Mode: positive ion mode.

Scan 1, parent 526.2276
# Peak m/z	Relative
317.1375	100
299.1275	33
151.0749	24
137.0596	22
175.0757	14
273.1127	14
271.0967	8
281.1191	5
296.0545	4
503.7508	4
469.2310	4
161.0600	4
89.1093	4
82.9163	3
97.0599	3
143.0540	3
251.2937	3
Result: [M+NH4]+ of C25H32O11; a weak lead is 4,7'-Epoxy-3'-methoxy-4',5,9,9'-lignanetetrol 9'-glucoside, COc1cc(C2Oc3c(O)cc(CCCO)cc3C2COC2OC(CO)C(O)C(O)C2O)ccc1O or something close to it. Class: 2-arylbenzofuran flavonoids. Confidence 0.52. RT = 4.0 min.
Peaks: 137.0596: C8H9O2+; 151.0749: C9H11O2+; 175.0757: C11H11O2+; 271.0967: C16H15O4+; 273.1127: C16H17O4+; 299.1275: C18H19O4+; 317.1375: C18H21O5+
Ranked candidates for C25H32O11 [M+NH4]+: 4,7'-Epoxy-3'-methoxy-4',5,9,9'-lignanetetrol 9'-glucoside, COc1cc(C2Oc3c(O)cc(CCCO)cc3C2COC2OC(CO)C(O)C(O)C2O)ccc1O: 0.28; Massonianoside D, COc1cc(C2Oc3c(O)cc(CCCO)cc3C2CO)ccc1OC1OC(CO)C(O)C(O)C1O: 0.04; other: 0.68

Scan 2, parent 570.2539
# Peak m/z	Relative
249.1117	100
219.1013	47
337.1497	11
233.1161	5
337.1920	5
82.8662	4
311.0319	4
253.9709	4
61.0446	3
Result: Likely formula C27H36O12 ([M+NH4]+, ion C27H40NO12+). Class: Lignan glycosides. Confidence 0.94. RT = 4.2 min.
Peaks: 219.1013: C13H15O3+; 249.1117: C14H17O4+; 337.1497: C14H25O9+
Ranked candidates for C27H36O12 [M+NH4]+: Lyoniside, COc1cc(C2c3c(cc(OC)c(O)c3OC)CC(CO)C2COC2OCC(O)C(O)C2O)cc(OC)c1O: 0.30; other: 0.70

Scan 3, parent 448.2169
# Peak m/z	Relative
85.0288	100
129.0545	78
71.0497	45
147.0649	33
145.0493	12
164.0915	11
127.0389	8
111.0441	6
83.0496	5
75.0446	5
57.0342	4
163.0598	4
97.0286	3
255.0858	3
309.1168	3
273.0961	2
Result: [M+NH4]+ of C20H30O10; a weak lead is CC1OC(OC2C(O)C(CO)OC(OCCc3ccccc3)C2O)C(O)C(O)C1O or something close to it. Class: Organooxygen compounds. Confidence 0.52. RT = 4.3 min.
Peaks: 71.0497: C4H7O+; 75.0446: C3H7O2+; 83.0496: C5H7O+; 85.0288: C4H5O2+; 111.0441: C6H7O2+; 127.0389: C6H7O3+; 129.0545: C6H9O3+; 145.0493: C6H9O4+; 147.0649: C6H11O4+; 164.0915: C6H14NO4+
Ranked candidates for C20H30O10 [M+NH4]+: 2-Phenylethyl D-rutinoside, CC1OC(OCC2OC(OCCc3ccccc3)C(O)C(O)C2O)C(O)C(O)C1O: 0.30; CC1OC(OC2C(O)C(CO)OC(OCCc3ccccc3)C2O)C(O)C(O)C1O: 0.05; CC1OC(OC2C(OCCc3ccccc3)OC(CO)C(O)C2O)C(O)C(O)C1O: 0.04; other: 0.61

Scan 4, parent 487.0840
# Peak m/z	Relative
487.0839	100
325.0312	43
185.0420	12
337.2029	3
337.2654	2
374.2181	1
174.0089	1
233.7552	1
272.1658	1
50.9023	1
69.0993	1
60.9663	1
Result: [M+Na]+ of C21H20O12; a weak lead is Isoquercitroside, O=c1c(OC2OC(C(O)CO)C(O)C2O)c(-c2ccc(O)c(O)c2)oc2cc(O)cc(O)c12 or something close to it. Confidence 0.61. RT = 4.3 min.
Peaks: 185.0420: C6H10NaO5+; 325.0312: C15H10NaO7+; 487.0839: C21H20NaO12+ (precursor)
Ranked candidates for C21H20O12 [M+Na]+: Isoquercitroside, O=c1c(OC2OC(C(O)CO)C(O)C2O)c(-c2ccc(O)c(O)c2)oc2cc(O)cc(O)c12: 0.61; O=c1c(O)c(-c2ccc(O)c(O)c2)oc2cc(O)cc(OC3OC(CO)C(O)C(O)C3O)c12: 0.06; O=c1c(OC2OC(O)C(O)C(O)C2CO)c(-c2ccc(O)c(O)c2)oc2cc(O)cc(O)c12: 0.05; other: 0.28

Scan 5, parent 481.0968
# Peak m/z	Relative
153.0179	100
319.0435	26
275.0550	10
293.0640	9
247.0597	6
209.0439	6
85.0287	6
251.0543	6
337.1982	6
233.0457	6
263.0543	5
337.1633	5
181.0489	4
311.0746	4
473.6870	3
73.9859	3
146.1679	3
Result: [M+H]+ of C21H20O13; a weak lead is 11-o-Galloylbergenin, COc1c(O)cc2c(c1O)C1OC(COC(=O)c3cc(O)c(O)c(O)c3)C(O)C(O)C1OC2=O or something close to it. Confidence 0.63. RT = 4.3 min.
Peaks: 85.0287: C4H5O2+; 153.0179: C7H5O4+; 181.0489: C9H9O4+; 209.0439: C10H9O5+; 233.0457: C12H9O5+; 247.0597: C13H11O5+; 251.0543: C12H11O6+; 263.0543: C13H11O6+; 275.0550: C14H11O6+
Ranked candidates for C21H20O13 [M+H]+: 11-o-Galloylbergenin, COc1c(O)cc2c(c1O)C1OC(COC(=O)c3cc(O)c(O)c(O)c3)C(O)C(O)C1OC2=O: 0.28; O=C1C(=O)C(c2cc(O)c(O)c(OC3OC(CO)C(O)C(O)C3O)c2)Oc2cc(O)cc(O)c21: 0.07; other: 0.65

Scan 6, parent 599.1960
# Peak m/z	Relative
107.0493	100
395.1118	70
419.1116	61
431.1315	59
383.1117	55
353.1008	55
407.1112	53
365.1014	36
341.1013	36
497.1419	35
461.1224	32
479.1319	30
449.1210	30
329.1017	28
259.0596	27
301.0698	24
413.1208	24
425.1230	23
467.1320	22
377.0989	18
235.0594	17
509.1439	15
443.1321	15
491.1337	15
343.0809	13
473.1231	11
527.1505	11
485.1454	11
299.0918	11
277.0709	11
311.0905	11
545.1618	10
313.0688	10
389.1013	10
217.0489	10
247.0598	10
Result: Likely Phloretin + C-Hex, C-Hex, O=C(CCc1ccc(O)cc1)c1c(O)c(C2OC(CO)C(O)C(O)C2O)c(O)c(C2OC(CO)C(O)C(O)C2O)c1O (C27H34O15, [M+H]+). RT = 4.4 min

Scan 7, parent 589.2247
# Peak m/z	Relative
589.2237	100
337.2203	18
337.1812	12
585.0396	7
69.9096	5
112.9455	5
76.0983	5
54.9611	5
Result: Best ion formula, uncertain: C28H38NaO12+. This ion alone may not settle the call. RT = 4.5 min

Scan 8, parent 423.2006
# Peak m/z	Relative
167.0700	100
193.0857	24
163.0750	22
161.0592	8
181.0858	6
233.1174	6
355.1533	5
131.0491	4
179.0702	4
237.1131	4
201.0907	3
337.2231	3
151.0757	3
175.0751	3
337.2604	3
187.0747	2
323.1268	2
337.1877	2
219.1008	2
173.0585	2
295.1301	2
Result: [M+H]+ of C22H30O8; best candidate, uncertain: 5,5'-Dimethoxysecoisolariciresinol, COc1cc(CC(CO)C(CO)Cc2cc(OC)c(O)c(OC)c2)cc(OC)c1O. Class: Dibenzylbutane lignans. Confidence 0.55. RT = 4.6 min.
Peaks: 131.0491: C9H7O+; 161.0592: C10H9O2+; 163.0750: C10H11O2+; 167.0700: C9H11O3+; 181.0858: C10H13O3+; 193.0857: C11H13O3+; 233.1174: C14H17O3+; 355.1533: C21H23O5+
Ranked candidates for C22H30O8 [M+H]+: 5,5'-Dimethoxysecoisolariciresinol, COc1cc(CC(CO)C(CO)Cc2cc(OC)c(O)c(OC)c2)cc(OC)c1O: 0.55; COc1cc(CC(O)C(O)CC(O)CCc2cc(OC)c(O)c(OC)c2)ccc1O: 0.04; other: 0.41

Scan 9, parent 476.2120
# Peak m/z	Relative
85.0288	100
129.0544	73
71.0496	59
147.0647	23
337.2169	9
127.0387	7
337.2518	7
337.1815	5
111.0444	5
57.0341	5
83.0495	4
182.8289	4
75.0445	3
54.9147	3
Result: [M+NH4]+ of C21H30O11; a weak lead is C=CCc1ccc(OC2OC(COC3OC(C)C(O)C(O)C3O)C(O)C(O)C2O)c(O)c1 or something close to it. Class: Organooxygen compounds. Confidence 0.53. RT = 4.6 min.
Peaks: 57.0341: C3H5O+; 71.0496: C4H7O+; 83.0495: C5H7O+; 85.0288: C4H5O2+; 111.0444: C6H7O2+; 127.0387: C6H7O3+; 129.0544: C6H9O3+; 147.0647: C6H11O4+
Ranked candidates for C21H30O11 [M+NH4]+: C=CCc1ccc(OC2OC(COC3OC(C)C(O)C(O)C3O)C(O)C(O)C2O)c(O)c1: 0.11; C=CCc1ccc(O)c(OC2OC(COC3OC(C)C(O)C(O)C3O)C(O)C(O)C2O)c1: 0.07; other: 0.82

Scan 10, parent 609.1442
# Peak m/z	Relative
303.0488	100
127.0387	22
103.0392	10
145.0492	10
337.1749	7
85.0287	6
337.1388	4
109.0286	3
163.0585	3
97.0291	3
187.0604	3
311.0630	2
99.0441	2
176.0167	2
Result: [M+H]+ of C27H28O16; a weak lead is CC(O)(CC(=O)O)CC(=O)OCC1OC(Oc2c(-c3ccc(O)c(O)c3)oc3cc(O)cc(O)c3c2=O)C(O)C(O)C1O or something close to it. Confidence 0.52. RT = 4.7 min.
Peaks: 85.0287: C4H5O2+; 103.0392: C4H7O3+; 127.0387: C6H7O3+; 145.0492: C6H9O4+; 303.0488: C15H11O7+
Ranked candidates for C27H28O16 [M+H]+: CC(O)(CC(=O)O)CC(=O)OCC1OC(Oc2c(-c3ccc(O)c(O)c3)oc3cc(O)cc(O)c3c2=O)C(O)C(O)C1O: 0.34; other: 0.66

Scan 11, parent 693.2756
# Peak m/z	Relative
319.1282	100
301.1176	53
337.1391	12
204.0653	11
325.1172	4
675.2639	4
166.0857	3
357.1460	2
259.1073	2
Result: Likely formula C35H40N4O11 ([M+H]+, ion C35H41N4O11+). Class: Tetrapyrroles and derivatives. Confidence 0.74. RT = 4.8 min.
Peaks: 204.0653: C11H10NO3+; 301.1176: C16H17N2O4+; 319.1282: C16H19N2O5+; 325.1172: C18H17N2O4+; 337.1391: C16H21N2O6+
Ranked candidates for C35H40N4O11 [M+H]+: COC(=O)C1C(=O)c2c([nH]c(Cc3[nH]c(C=O)c(C)c3CCO)c2C)C1c1[nH]c(C=C2NC(=O)C(C(O)CO)=C2CO)c(C)c1CCC(=O)O (in silico): 0.11; other: 0.89

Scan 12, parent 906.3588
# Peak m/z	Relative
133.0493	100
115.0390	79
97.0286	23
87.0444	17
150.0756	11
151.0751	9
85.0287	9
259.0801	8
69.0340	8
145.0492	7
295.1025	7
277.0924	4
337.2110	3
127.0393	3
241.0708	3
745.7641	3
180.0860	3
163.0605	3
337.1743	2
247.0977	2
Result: Likely formula C40H56O22 ([M+NH4]+, ion C40H60NO22+). Confidence 0.81. RT = 4.9 min.
Peaks: 69.0340: C4H5O+; 85.0287: C4H5O2+; 87.0444: C4H7O2+; 97.0286: C5H5O2+; 115.0390: C5H7O3+; 133.0493: C5H9O4+; 145.0492: C6H9O4+; 150.0756: C5H12NO4+; 151.0751: C9H11O2+; 295.1025: C11H19O9+

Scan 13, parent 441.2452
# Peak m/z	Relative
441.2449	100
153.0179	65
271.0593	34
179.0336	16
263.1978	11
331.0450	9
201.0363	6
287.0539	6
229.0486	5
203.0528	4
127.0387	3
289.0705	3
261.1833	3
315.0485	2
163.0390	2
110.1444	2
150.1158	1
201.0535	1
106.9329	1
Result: Likely formula C21H38O8 ([M+Na]+, ion C21H38NaO8+). A better scan would help confirm this. Confidence 0.92. RT = 4.9 min.
Peaks: 127.0387: C6H7O3+; 153.0179: C7H5O4+; 179.0336: C9H7O4+; 201.0363: C6H10NaO6+; 203.0528: C6H12NaO6+; 261.1833: C15H26NaO2+; 263.1978: C15H28NaO2+; 441.2449: C21H38NaO8+ (precursor)

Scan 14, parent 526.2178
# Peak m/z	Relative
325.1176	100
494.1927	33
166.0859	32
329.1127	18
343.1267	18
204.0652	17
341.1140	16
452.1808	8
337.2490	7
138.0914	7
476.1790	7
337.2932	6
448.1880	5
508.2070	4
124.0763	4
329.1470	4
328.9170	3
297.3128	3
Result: Likely formula C27H31N3O8 ([M+H]+, ion C27H32N3O8+). Class: Tetrapyrroles and derivatives. Confidence 0.85. RT = 4.9 min.
Peaks: 138.0914: C8H12NO+; 166.0859: C9H12NO2+; 204.0652: C11H10NO3+; 325.1176: C18H17N2O4+; 329.1127: C17H17N2O5+; 341.1140: C18H17N2O5+; 343.1267: C15H21NO8+•; 448.1880: C25H26N3O5+; 452.1808: C24H26N3O6+; 494.1927: C26H28N3O7+

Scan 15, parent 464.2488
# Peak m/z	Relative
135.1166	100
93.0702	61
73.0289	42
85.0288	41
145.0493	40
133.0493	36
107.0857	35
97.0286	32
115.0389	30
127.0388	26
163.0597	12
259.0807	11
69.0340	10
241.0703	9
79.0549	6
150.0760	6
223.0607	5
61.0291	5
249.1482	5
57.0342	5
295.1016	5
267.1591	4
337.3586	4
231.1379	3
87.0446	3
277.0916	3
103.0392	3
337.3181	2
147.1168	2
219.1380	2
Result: [M+NH4]+ of C21H34O10; a weak lead is CC1(C)C2C=C(COC3OC(COC4OCC(O)(CO)C4O)C(O)C(O)C3O)CC1C2 or something close to it. Class: Prenol lipids. Confidence 0.51. RT = 5.2 min.
Peaks: 57.0342: C3H5O+; 61.0291: C2H5O2+; 69.0340: C4H5O+; 73.0289: C3H5O2+; 79.0549: C6H7+; 85.0288: C4H5O2+; 93.0702: C7H9+; 97.0286: C5H5O2+; 107.0857: C8H11+; 115.0389: C5H7O3+; 127.0388: C6H7O3+; 133.0493: C5H9O4+; 135.1166: C10H15+; 145.0493: C6H9O4+; 150.0760: C5H12NO4+; 163.0597: C6H11O5+; 223.0607: C11H11O5+; 241.0703: C11H13O6+; 249.1482: C15H21O3+; 259.0807: C11H15O7+; 267.1591: C15H23O4+; 295.1016: C11H19O9+
Ranked candidates for C21H34O10 [M+NH4]+: CC1(C)C2CC=C(COC3OC(COC4OCC(O)(CO)C4O)C(O)C(O)C3O)C1C2: 0.07; CC1(C)C2CC=C(COC3OC(COC4OC(CO)C(O)C4O)C(O)C(O)C3O)C1C2: 0.06; CC1(C)C2C=C(COC3OC(COC4OCC(O)(CO)C4O)C(O)C(O)C3O)CC1C2: 0.06; CC1(C)C2CC=C(COC3OC(COC4OCC(O)C(O)C4O)C(O)C(O)C3O)C1C2: 0.05; other: 0.76

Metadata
Organism or sample type: Saxifraga stolonifera
MS platform: Orbitrap Fusion
Study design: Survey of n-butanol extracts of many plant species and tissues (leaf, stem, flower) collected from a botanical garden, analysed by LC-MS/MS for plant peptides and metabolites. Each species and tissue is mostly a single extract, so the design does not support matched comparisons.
Material: stem
Setting: botanical garden, adult live plants
Dataset: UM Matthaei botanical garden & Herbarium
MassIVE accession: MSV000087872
